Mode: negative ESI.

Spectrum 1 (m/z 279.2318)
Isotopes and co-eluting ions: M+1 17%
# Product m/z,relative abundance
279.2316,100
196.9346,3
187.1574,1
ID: Ion formula probably C18H31O2-. A better scan would help confirm this. RT 2.4 min. Collision energy 30.

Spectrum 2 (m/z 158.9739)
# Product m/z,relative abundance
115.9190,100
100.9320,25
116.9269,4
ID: Reads as inorganic or metal-containing ion. RT 2.4 min. Collision energy 30.

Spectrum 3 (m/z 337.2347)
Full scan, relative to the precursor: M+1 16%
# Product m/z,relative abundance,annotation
255.2319,100,C16H31O2- loss of C2H3NaO2
254.9059,67,
337.2355,20,C18H34NaO4- (precursor)
194.9389,12,
172.9559,5,
176.9279,4,
ID: Ion formula probably C18H34NaO4-. Another ion of the same compound would help confirm this. RT 2.5 min. Collision energy 30.

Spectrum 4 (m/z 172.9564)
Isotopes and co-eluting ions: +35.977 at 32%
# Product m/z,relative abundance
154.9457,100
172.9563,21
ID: Ion formula probably C7H3Cl2O-. May be an in-source fragment. RT 2.5 min. Collision energy 30.

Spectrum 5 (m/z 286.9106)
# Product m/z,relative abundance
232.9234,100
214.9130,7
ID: Reads as metal adduct ion. RT 2.5 min. Collision energy 30.

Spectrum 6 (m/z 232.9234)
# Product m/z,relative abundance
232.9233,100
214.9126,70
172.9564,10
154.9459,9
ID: Reads as inorganic or metal-containing ion. RT 2.5 min. Collision energy 30.

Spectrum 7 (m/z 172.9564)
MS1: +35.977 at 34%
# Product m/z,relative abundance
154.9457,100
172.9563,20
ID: Ion formula probably C7H3Cl2O-. May be an in-source fragment. RT 2.5 min. Collision energy 30.

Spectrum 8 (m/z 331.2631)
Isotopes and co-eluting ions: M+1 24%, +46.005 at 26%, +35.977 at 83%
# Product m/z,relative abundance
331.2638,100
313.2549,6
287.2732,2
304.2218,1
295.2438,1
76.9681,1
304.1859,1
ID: Ion formula C22H35O2-; adduct and structure open. RT 2.5 min. Collision energy 30.

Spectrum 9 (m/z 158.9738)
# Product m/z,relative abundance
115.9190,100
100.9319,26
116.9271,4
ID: Reads as inorganic or metal-containing ion. RT 2.5 min. Collision energy 30.

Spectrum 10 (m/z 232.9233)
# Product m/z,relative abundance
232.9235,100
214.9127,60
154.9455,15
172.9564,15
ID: Reads as inorganic or metal-containing ion. RT 2.5 min. Collision energy 30.

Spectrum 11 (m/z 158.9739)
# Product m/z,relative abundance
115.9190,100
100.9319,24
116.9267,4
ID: Reads as inorganic or metal-containing ion. RT 2.6 min. Collision energy 30.

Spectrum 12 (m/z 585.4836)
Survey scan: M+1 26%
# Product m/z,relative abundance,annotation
281.2473,100,C18H33O2-
585.4854,35,C36H66NaO4- (precursor)
ID: Likely FAHFA 36:1, CCCCCCCCC=CCCCCCCCC(=O)OC(CCCCCCCCC)CCCCCCCC(=O)O or a close isomer (C36H68O4, [M+Na-2H]-). Another ion of the same compound would help confirm this. RT 2.6 min. Collision energy 30.

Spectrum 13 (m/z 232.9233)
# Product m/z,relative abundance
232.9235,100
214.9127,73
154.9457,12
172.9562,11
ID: Reads as inorganic or metal-containing ion. RT 2.6 min. Collision energy 30.

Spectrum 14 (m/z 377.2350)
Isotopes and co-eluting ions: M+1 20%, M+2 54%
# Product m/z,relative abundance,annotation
281.2474,100,C18H33O2- loss of CH4O3S
ID: Ion formula probably C19H37O5S-. A better scan would help confirm this. RT 2.6 min. Collision energy 30.
Structure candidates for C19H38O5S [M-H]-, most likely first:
  15% 1-methoxy-1-oxooctadecane-2-sulfonic acid, CCCCCCCCCCCCCCCCC(C(=O)OC)S(=O)(=O)O
  4% 18-methoxy-18-oxooctadecane-9-sulfonic acid, CCCCCCCCC(CCCCCCCCC(=O)OC)S(=O)(=O)O
  81% other

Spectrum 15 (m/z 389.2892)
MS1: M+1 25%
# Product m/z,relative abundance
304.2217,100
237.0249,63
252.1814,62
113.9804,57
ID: Ion formula probably C21H41O6-. A better scan would help confirm this. Much of the strong signal is not assigned to this ion. RT 2.6 min. Collision energy 30.

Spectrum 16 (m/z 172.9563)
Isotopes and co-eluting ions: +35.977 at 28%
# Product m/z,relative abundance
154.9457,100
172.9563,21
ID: Ion formula probably C7H3Cl2O-. May be an in-source fragment. RT 2.6 min. Collision energy 30.

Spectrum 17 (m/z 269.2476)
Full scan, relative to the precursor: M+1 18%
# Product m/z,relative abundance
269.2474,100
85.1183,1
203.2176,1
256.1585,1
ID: Ion formula C17H33O2-; adduct and structure open. RT 2.7 min. Collision energy 30.

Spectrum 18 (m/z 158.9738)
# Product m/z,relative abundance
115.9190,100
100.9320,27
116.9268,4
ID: Reads as inorganic or metal-containing ion. RT 2.7 min. Collision energy 30.

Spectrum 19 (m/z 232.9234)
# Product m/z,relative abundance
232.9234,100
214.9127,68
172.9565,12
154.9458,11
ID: Reads as inorganic or metal-containing ion. RT 2.7 min. Collision energy 30.

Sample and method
Organism or sample type: Homo sapiens
Mass spectrometer: Thermo Q Exactive Plus Orbitrap
Run details: method: CSH, negative mode; material: jejunum lumen supernatant; time: time point 3; factor: Time point 3
Project: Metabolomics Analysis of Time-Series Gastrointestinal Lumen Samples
